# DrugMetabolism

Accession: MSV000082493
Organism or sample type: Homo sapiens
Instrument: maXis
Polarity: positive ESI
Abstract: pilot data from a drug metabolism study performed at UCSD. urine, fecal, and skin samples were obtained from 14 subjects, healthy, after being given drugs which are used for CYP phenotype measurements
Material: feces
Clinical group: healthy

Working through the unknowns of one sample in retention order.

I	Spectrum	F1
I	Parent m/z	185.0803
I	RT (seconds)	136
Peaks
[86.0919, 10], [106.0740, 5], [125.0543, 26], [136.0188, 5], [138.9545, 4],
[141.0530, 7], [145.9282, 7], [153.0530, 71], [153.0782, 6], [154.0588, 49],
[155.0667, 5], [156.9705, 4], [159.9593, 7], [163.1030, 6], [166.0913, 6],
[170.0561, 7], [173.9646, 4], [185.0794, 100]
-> The ion is C9H13O4+. May be an in-source fragment.

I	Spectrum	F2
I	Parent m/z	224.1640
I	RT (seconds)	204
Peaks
[105.0283, 11], [106.0304, 5], [111.9808, 5], [125.0946, 12] "C8H13O+", [134.0937, 41],
[135.0976, 8], [143.1043, 95] "C8H15O2+", [144.1030, 6], [145.1113, 6], [176.0931, 6],
[188.1420, 11] "C13H18N+", [200.9674, 6], [204.1122, 6], [206.1513, 55] "C13H20NO+", [207.1580, 22],
[213.1145, 5], [219.0215, 5], [224.1639, 100] "C13H22NO2+ (precursor)"
-> Best ion formula, uncertain: C13H22NO2+.

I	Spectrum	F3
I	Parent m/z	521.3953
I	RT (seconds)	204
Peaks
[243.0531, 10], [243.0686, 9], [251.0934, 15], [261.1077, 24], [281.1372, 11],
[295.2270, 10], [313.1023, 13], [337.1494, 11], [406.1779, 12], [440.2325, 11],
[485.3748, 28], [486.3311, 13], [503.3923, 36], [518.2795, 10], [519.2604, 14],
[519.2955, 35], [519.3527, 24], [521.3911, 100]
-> Precursor loses 2 H2O to 485.3748.

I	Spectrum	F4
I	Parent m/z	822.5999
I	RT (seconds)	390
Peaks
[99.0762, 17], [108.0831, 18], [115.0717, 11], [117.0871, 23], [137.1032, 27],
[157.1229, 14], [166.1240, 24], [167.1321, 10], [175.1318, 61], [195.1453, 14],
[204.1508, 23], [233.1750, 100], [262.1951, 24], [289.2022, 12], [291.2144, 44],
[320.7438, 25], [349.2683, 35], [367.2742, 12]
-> Fragments with one fitting formula: 157.1229 C9H17O2+.

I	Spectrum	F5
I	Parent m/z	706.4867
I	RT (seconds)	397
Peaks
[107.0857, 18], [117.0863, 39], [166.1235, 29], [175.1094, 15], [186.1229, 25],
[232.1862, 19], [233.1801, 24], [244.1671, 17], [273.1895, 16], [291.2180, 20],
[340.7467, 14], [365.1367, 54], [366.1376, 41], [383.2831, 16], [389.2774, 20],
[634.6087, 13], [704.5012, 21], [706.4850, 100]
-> Fragments with one fitting formula: 166.1235 C10H16NO+, 107.0857 C8H11+.

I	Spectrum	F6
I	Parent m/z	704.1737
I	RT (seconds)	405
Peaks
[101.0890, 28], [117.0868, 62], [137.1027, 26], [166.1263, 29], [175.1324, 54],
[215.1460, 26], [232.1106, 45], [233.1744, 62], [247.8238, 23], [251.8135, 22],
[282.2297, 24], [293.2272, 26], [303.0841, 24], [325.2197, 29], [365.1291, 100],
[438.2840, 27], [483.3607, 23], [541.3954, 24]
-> No annotation.
